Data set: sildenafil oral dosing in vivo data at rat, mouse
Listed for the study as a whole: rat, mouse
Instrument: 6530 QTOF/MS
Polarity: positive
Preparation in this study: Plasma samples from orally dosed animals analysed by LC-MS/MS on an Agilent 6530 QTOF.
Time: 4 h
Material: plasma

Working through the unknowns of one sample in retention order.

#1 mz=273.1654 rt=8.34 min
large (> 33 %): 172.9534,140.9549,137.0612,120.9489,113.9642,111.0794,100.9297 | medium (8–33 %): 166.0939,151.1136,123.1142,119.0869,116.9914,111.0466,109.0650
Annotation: No confident match or formula.

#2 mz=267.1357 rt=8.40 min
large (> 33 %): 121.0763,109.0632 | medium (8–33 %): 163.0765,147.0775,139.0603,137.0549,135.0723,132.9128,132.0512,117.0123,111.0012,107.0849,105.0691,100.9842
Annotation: Low-mass fragments fit 121.0763 C7H9N2+.

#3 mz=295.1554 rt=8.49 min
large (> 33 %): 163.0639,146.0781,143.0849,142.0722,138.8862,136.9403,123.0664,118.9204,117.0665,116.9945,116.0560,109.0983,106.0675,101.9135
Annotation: No confident match or formula.

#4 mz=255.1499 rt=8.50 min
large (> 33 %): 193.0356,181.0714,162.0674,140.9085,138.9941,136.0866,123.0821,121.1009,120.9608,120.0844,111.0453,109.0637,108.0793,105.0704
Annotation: Low-mass fragments fit 121.1009 C9H13+, 105.0704 C8H9+.

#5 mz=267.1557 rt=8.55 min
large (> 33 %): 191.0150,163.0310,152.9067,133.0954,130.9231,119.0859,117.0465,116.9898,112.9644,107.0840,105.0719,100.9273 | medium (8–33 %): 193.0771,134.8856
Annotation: Not annotated.

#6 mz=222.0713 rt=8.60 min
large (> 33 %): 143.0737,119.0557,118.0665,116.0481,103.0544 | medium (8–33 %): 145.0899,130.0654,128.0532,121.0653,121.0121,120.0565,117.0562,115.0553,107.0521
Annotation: Low-mass fragments fit 130.0654 C9H8N+, 121.0653 C8H9O+, 103.0544 C8H7+. Often a marker: 130.0654 (indole methylene); isomers are possible.

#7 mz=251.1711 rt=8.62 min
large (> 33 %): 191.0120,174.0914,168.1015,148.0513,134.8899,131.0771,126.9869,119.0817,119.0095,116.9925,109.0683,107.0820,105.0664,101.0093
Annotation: Low-mass fragments fit 119.0817 C4H11N2O2+, 107.0820 C3H11N2O2+, 105.0664 C3H9N2O2+.

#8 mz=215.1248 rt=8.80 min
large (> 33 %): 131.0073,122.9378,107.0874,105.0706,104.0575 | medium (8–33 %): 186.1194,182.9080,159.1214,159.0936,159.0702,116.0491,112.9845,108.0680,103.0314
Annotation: Unknown.

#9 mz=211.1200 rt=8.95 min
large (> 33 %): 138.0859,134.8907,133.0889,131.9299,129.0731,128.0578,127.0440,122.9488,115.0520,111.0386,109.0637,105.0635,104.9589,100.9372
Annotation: Not annotated.

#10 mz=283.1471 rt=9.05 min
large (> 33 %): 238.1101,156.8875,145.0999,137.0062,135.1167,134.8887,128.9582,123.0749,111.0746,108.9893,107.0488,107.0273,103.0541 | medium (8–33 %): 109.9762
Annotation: Low-mass fragments fit 135.1167 C10H15+, 107.0488 C7H7O+, 103.0541 C8H7+.

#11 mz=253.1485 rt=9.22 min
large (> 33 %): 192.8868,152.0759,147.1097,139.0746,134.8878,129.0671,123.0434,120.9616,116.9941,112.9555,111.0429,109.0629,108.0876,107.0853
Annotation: No annotation.

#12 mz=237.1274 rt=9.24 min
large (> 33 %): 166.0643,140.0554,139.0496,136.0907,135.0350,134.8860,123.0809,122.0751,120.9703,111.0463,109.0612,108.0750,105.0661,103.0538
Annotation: Low-mass fragments fit 105.0661 C3H9N2O2+, 103.0538 C8H7+.

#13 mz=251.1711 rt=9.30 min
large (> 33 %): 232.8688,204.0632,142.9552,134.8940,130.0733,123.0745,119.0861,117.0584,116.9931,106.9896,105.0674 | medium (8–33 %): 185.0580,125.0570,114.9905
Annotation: No annotation.

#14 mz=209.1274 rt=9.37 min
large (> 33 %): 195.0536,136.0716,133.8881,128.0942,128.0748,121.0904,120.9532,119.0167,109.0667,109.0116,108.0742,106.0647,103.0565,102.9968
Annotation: Not annotated.

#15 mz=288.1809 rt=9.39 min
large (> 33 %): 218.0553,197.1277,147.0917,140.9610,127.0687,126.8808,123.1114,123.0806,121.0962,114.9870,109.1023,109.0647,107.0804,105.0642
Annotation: Low-mass fragments fit 147.0917 C9H11N2+, 109.0647 C7H9O+.
